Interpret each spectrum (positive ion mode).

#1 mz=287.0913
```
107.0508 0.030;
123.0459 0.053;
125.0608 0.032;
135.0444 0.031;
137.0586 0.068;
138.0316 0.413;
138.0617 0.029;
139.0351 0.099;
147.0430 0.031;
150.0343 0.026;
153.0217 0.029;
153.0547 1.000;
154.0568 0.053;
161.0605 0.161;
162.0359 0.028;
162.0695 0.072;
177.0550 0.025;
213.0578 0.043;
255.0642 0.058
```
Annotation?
C16H15O5+; most likely C16H14O5 as [M+H]+. No structure assigned. This scan alone may not settle the call. tR 286 s.
Peak formulas, by exact mass: 138.0316 = C7H6O3+•; 153.0547 = C8H9O3+; 161.0605 = C10H9O2+

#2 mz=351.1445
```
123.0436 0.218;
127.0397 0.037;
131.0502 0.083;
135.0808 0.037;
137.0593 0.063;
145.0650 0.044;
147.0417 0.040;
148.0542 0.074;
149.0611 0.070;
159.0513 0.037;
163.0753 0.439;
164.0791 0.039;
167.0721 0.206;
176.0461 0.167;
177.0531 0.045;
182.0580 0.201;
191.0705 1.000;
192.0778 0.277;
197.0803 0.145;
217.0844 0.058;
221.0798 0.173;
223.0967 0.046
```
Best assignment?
C18H23O7+; most likely C18H22O7 as [M+H]+. No structure assigned. tR 252 s.
Peak formulas, by exact mass: 123.0436 = C7H7O2+; 131.0502 = C9H7O+; 137.0593 = C8H9O2+; 145.0650 = C10H9O+; 163.0753 = C10H11O2+; 182.0580 = C9H10O4+•; 191.0705 = C11H11O3+; 192.0778 = C11H12O3+•; 197.0803 = C10H13O4+; 223.0967 = C12H15O4+

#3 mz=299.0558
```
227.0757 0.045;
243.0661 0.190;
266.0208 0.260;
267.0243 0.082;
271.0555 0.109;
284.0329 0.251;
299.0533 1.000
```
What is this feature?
Tentative formulas, best first: C16H11O6+ (score 0.48, explains 64%). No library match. tR 372 s.

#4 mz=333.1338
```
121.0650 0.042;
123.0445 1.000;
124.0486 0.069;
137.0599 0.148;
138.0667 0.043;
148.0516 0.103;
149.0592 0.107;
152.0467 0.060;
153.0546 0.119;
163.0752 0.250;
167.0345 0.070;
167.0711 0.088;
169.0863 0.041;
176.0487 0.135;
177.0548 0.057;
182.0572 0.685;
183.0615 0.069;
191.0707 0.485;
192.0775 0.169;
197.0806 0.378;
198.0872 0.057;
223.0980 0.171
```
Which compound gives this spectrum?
[M+H]+ of C18H20O6; a weak lead is COc1cc(C2COc3cc(O)ccc3C2)c(O)c(OC)c1OC or something close to it. Likely class: Isoflavonoids. tR 314 s.
Possible structures for C18H20O6 [M+H]+ (probability): 0.10 COc1cc(C2COc3cc(O)ccc3C2)c(O)c(OC)c1OC; 0.08 5'-Hydroxy-3'-methoxysativan, COc1c(O)cc(C2COc3cc(O)ccc3C2)c(OC)c1OC; 0.08 Lonchocarpan, COc1cc(O)c(OC)c(OC)c1C1COc2cc(O)ccc2C1; 0.03 COc1cc(O)c(C2COc3cc(O)ccc3C2)c(OC)c1OC (in silico); 0.71 not listed
Peak formulas, by exact mass: 121.0650 = C8H9O+; 123.0445 = C7H7O2+; 137.0599 = C8H9O2+; 148.0516 = C9H8O2+•; 149.0592 = C9H9O2+; 153.0546 = C8H9O3+; 163.0752 = C10H11O2+; 167.0345 = C8H7O4+; 167.0711 = C9H11O3+; 169.0863 = C9H13O3+; 182.0572 = C9H10O4+•; 191.0707 = C11H11O3+; 192.0775 = C11H12O3+•; 197.0806 = C10H13O4+

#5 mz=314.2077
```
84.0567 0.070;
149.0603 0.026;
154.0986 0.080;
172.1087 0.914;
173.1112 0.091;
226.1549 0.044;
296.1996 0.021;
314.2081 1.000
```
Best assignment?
[M+H]+ of C15H27N3O4; best candidate, uncertain: CC(C)=CCCC(C(=O)O)C1CN(CC(O)CCO)C(=N)N1. tR 216 s.
Possible structures for C15H27N3O4 [M+H]+ (probability): 0.54 CC(C)=CCCC(C(=O)O)C1CN(CC(O)CCO)C(=N)N1; 0.46 not listed
Peak formulas, by exact mass: 84.0567 = C3H6N3+; 154.0986 = C7H12N3O+; 172.1087 = C7H14N3O2+; 226.1549 = C11H20N3O2+; 314.2081 = C15H28N3O4+ (precursor)

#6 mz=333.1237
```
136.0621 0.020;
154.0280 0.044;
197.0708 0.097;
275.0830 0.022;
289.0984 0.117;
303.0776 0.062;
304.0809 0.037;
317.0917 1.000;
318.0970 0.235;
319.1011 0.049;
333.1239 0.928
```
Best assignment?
C20H17N2O3+; most likely C20H16N2O3 as [M+H]+. No structure assigned. tR 222 s.
Peak formulas, by exact mass: 197.0708 = C12H9N2O+; 289.0984 = C18H13N2O2+; 303.0776 = C18H11N2O3+; 317.0917 = C19H13N2O3+; 333.1239 = C20H17N2O3+ (precursor)

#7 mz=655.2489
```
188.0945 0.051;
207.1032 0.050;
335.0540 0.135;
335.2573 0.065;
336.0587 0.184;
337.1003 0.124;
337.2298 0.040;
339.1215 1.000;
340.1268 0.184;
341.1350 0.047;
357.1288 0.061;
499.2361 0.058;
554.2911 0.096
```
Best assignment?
C36H40NaO10+; most likely C18H20O5 as [2M+Na]+. No structure assigned. Another ion of the same compound would help confirm this. tR 341 s.
Peak formulas, by exact mass: 335.0540 = C17H12NaO6+; 339.1215 = C18H20NaO5+; 357.1288 = C27H17O+

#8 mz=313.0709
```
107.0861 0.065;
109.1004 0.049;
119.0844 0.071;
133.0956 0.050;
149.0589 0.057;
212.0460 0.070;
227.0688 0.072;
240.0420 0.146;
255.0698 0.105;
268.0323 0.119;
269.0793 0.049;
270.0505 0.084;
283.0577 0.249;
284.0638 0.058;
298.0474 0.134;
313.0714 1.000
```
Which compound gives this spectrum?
Composition C17H13O6+; not identified further. This scan alone may not settle the call. tR 318 s.

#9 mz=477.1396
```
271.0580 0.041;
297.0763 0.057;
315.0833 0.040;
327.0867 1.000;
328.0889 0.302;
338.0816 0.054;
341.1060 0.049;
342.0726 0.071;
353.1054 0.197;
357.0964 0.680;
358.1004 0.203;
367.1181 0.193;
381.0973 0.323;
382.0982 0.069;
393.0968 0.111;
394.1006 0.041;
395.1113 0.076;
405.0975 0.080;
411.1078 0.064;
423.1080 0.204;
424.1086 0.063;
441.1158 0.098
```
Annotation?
[M+H]+ of C23H24O11; probably COc1cc(-c2cc(=O)c3c(O)c(C4OC(CO)C(O)C(O)C4O)c(OC)cc3o2)ccc1O or a near isomer. tR 236 s.
Peak formulas, by exact mass: 297.0763 = C17H13O5+; 327.0867 = C18H15O6+; 357.0964 = C19H17O7+; 367.1181 = C21H19O6+; 381.0973 = C21H17O7+; 393.0968 = C22H17O7+; 405.0975 = C23H17O7+; 411.1078 = C22H19O8+; 423.1080 = C23H19O8+

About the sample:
Source given for the study: food metagenome
Mass spectrometer: maXis
Method: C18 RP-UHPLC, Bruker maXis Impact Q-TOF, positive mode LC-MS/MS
Material: food and beverage
Extract: ethanol
Project: Global Foodomics dataset 3500
Keywords: food
